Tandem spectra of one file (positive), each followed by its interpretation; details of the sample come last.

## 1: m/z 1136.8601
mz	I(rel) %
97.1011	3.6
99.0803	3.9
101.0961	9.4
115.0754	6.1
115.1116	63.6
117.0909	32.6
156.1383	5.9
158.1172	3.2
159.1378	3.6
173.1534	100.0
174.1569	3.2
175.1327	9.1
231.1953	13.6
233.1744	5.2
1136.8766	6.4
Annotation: Fragments with one fitting formula: 173.1534 C10H21O2+, 117.0909 C6H13O2+, 115.1116 C7H15O+, 115.0754 C6H11O2+, 101.0961 C6H13O+. RT = 9.5 min

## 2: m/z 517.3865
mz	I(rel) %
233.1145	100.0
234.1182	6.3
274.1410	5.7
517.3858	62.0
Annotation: Ion C30H54NaO5+, likely [M+Na]+ of C30H54O5; structure open. (p = 0.87). RT = 9.7 min

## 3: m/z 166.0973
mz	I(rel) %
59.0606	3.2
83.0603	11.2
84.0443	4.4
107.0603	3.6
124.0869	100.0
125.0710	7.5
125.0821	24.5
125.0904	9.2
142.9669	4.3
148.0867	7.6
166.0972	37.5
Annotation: Neutral losses: C2H2O to 124.0869. Main product ions: 148.0867 C8H10N3+, 125.0710 C6H9N2O+, 124.0869 C6H10N3+, 84.0443 C4H6NO+, 83.0603 C4H7N2+. Ion C8H12N3O+, likely [M+H]+ of C8H11N3O; structure open. (p = 0.90). RT = 9.5 min.
Possible structures for C8H11N3O [M+H]+ (probability): N-(2,5-dimethylpyrimidin-4-yl)acetamide, CC(=O)Nc1nc(C)ncc1C (in silico): 9%; CC(=O)Nc1cnc(C)nc1C (in silico): 4%; CC(=O)Nc1nc(C)cnc1C (in silico): 4%; other: 83%

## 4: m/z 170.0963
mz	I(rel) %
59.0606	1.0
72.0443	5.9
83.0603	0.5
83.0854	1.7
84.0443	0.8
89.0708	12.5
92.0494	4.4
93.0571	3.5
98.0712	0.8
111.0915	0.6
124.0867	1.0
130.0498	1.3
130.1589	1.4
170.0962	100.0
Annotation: Neutral losses: C6H6 to 92.0494. Ion formula probably C12H12N+. Possibly formed in the source. RT = 9.7 min

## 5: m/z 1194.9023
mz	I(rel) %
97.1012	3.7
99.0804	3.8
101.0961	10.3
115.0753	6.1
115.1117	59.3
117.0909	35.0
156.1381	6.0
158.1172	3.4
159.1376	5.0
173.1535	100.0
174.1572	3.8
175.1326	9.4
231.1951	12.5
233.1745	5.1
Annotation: Fragments with one fitting formula: 173.1535 C10H21O2+, 117.0909 C6H13O2+, 115.1117 C7H15O+, 115.0753 C6H11O2+, 101.0961 C6H13O+. RT = 9.6 min

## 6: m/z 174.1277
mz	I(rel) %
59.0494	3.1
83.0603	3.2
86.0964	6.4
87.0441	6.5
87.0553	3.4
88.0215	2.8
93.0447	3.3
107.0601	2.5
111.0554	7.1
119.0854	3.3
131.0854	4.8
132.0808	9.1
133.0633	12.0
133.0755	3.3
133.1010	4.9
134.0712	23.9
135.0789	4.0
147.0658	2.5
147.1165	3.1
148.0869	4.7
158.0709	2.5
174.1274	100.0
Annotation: Neutral losses: HCN to 147.1165, C3H6 to 132.0808. Fragment formulas: 133.1010 C10H13+, 132.0808 C9H10N+, 86.0964 C5H12N+. Ion formula probably C12H16N+. RT = 9.6 min

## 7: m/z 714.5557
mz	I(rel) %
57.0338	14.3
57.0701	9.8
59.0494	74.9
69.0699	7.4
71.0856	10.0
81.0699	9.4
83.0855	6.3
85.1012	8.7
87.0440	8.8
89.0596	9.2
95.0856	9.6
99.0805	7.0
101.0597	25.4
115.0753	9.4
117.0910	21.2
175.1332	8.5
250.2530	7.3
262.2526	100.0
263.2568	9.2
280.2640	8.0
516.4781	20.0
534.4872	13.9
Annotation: Fragments with one fitting formula: 117.0910 C6H13O2+, 101.0597 C5H9O2+, 71.0856 C5H11+, 59.0494 C3H7O+, 57.0338 C3H5O+. RT = 9.5 min

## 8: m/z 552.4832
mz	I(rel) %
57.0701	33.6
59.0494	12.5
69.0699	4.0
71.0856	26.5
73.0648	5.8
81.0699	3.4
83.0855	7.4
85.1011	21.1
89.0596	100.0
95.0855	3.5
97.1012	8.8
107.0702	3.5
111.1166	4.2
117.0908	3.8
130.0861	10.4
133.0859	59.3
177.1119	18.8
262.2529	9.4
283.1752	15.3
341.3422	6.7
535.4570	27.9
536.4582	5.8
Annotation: Neutral losses: NH3 to 535.4570. [M+NH4]+ of C30H62O7; a weak lead is CCCCCCCCCCCCCCCCCCOCCOCCOCCOCCOCCOCCO or something close to it. Likely class: Organooxygen compounds. (p = 0.66). RT = 9.4 min.
Possible structures for C30H62O7 [M+NH4]+ (probability): CCCCCCCCCCCCCCCCCCOCCOCCOCCOCCOCCOCCO: 66%; other: 34%

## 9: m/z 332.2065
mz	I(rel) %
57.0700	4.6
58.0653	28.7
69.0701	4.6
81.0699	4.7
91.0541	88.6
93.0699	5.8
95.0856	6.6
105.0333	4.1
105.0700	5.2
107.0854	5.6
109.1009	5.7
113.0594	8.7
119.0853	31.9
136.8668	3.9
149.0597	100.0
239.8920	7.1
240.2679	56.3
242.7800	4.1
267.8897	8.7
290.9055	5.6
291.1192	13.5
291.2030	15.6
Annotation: Ion formula probably C16H30NO6+. The call may need more than this one scan. (p = 0.70). RT = 9.8 min

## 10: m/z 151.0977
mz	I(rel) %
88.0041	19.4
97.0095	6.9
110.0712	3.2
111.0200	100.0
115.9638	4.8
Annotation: Composition C7H11N4+; not identified further. This scan alone may not settle the call. Much of the strong signal is not assigned to this ion. RT = 9.8 min

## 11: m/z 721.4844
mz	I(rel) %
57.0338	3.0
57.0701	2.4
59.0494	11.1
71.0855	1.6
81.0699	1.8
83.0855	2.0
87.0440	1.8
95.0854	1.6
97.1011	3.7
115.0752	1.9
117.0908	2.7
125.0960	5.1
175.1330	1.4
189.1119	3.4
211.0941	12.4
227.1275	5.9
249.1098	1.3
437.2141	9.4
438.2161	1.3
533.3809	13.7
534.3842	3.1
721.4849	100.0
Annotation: Peaks explained: 533.3809 C30H54NaO6+, 211.0941 C9H16NaO4+, 59.0494 C3H7O+. Ion formula probably C39H70NaO10+. RT = 9.5 min

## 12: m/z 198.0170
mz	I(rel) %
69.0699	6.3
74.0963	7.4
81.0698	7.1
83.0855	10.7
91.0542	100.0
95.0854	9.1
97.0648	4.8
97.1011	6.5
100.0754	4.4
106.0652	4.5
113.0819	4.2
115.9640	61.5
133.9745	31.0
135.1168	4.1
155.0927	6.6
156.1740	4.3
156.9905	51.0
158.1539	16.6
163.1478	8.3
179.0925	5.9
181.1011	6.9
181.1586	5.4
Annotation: No annotation. RT = 9.6 min

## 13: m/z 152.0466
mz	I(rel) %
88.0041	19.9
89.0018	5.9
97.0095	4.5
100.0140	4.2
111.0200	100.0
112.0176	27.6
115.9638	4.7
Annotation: Formula candidates: C4H11NO3P+ 0.10. RT = 9.8 min

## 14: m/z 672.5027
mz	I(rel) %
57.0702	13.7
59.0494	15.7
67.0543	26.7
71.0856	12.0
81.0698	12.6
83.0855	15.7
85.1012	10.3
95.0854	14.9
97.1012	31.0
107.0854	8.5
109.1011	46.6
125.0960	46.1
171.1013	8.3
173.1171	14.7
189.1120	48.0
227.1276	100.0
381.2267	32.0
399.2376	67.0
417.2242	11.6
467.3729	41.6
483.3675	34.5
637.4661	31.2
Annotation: Neutral losses: H2O + NH3 to 637.4661. Peaks explained: 399.2376 C21H35O7+, 227.1276 C12H19O4+, 189.1120 C9H17O4+. Ion formula probably C37H70NO9+. RT = 9.5 min

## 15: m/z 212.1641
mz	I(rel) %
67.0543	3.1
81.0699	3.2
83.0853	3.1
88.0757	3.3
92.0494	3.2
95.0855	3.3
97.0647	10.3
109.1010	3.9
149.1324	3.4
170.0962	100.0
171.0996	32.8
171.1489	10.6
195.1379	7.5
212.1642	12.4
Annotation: Fragment formulas: 195.1379 C12H19O2+, 97.0647 C6H9O+. Ion formula probably C12H22NO2+. Much of the strong signal is not assigned to this ion. RT = 9.8 min

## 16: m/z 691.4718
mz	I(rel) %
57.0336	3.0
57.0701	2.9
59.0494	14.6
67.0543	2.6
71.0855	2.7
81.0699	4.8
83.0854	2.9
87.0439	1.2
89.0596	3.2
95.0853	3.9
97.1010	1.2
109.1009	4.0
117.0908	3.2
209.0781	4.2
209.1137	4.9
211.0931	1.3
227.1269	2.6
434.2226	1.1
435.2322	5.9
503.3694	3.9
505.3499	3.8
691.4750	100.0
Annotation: Assigned ions: 209.1137 C10H18NaO3+, 81.0699 C6H9+, 59.0494 C3H7O+. Ion formula probably C38H68NaO9+. RT = 9.5 min

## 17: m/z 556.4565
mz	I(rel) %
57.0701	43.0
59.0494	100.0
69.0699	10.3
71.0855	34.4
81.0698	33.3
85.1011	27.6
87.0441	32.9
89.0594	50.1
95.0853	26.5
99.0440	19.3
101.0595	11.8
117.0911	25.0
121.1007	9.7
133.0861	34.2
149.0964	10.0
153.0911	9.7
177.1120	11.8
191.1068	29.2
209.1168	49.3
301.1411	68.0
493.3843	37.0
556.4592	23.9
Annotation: Assigned ions: 209.1168 C12H17O3+, 87.0441 C4H7O2+, 81.0698 C6H9+, 71.0855 C5H11+, 59.0494 C3H7O+, 57.0701 C4H9+. Ion C32H62NO6+, likely [M+NH4]+ of C32H58O6; structure open. (p = 0.88). RT = 9.5 min

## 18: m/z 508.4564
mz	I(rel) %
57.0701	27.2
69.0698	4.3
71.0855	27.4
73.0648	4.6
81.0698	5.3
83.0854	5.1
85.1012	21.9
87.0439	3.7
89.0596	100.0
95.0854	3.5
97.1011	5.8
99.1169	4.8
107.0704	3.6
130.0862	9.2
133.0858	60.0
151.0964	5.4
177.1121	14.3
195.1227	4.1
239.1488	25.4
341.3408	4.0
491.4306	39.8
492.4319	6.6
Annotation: Neutral losses: NH3 to 491.4306. Main product ions: 491.4306 C28H59O6+, 239.1488 C10H23O6+, 97.1011 C7H13+, 85.1012 C6H13+, 71.0855 C5H11+, 57.0701 C4H9+. [M+NH4]+ of C28H58O6; a weak lead is 2-[2-[2-[2-(2-octadecoxyethoxy)ethoxy]ethoxy]ethoxy]ethanol, CCCCCCCCCCCCCCCCCCOCCOCCOCCOCCOCCO or something close to it. Likely class: Organooxygen compounds. (p = 0.57). RT = 9.4 min.
Possible structures for C28H58O6 [M+NH4]+ (probability): 2-[2-[2-[2-(2-octadecoxyethoxy)ethoxy]ethoxy]ethoxy]ethanol, CCCCCCCCCCCCCCCCCCOCCOCCOCCOCCOCCO: 57%; other: 43%

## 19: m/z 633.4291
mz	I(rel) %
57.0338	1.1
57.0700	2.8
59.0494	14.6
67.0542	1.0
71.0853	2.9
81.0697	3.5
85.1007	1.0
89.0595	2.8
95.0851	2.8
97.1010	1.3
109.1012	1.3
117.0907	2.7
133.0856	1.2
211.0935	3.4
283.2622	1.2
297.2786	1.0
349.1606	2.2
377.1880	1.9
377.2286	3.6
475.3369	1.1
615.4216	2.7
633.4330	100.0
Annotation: Fragments with one fitting formula: 95.0851 C7H11+, 89.0595 C4H9O2+, 81.0697 C6H9+, 71.0853 C5H11+, 59.0494 C3H7O+. Often a marker: 89.0595 (polyethylene glycol unit); isomers are possible. Formula candidates: C30H62N2NaO10+ 0.09. RT = 9.6 min

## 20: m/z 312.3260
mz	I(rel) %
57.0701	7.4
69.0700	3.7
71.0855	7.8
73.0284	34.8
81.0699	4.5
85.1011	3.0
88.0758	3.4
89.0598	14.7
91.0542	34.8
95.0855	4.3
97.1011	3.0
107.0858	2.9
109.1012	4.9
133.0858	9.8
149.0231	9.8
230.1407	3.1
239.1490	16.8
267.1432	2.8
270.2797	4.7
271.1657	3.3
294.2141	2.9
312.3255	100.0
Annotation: Neutral losses: C3H6 to 270.2797. Main product ions: 109.1012 C8H13+, 71.0855 C5H11+, 57.0701 C4H9+. Composition C20H42NO+; not identified further. Possibly formed in the source. RT = 9.6 min

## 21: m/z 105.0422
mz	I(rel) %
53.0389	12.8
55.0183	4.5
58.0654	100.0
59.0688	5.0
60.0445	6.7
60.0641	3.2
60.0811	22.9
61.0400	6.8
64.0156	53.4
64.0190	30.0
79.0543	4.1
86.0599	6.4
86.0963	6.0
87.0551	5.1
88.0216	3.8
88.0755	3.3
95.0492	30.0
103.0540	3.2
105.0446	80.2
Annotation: Fragments with one fitting formula: 60.0445 C2H6NO+, 53.0389 C4H5+. RT = 9.6 min

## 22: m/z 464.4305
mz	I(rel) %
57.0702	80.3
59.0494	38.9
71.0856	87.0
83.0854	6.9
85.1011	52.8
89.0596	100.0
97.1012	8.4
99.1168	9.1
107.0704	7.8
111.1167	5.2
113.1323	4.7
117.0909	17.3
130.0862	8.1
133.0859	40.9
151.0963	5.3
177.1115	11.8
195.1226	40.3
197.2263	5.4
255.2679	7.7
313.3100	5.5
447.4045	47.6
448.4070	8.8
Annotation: Neutral losses: NH3 to 447.4045. Main product ions: 71.0856 C5H11+, 57.0702 C4H9+. [M+NH4]+ of C26H54O5; a weak lead is 2-[2-[2-(2-octadecoxyethoxy)ethoxy]ethoxy]ethanol, CCCCCCCCCCCCCCCCCCOCCOCCOCCOCCO or something close to it. Likely class: Organooxygen compounds. (p = 0.52). RT = 9.5 min.
Possible structures for C26H54O5 [M+NH4]+ (probability): 2-[2-[2-(2-octadecoxyethoxy)ethoxy]ethoxy]ethanol, CCCCCCCCCCCCCCCCCCOCCOCCOCCOCCO: 42%; other: 58%

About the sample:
Source given for the study: built environment
Mass spectrometer: Q Exactive
Run details: setting: research building; method: C18 positive ESI Q Exactive Plus; surface location: conference_room_table; material: wood surface swab; extract: 50% ethanol
Title: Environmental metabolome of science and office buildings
Keywords: built environment
Repository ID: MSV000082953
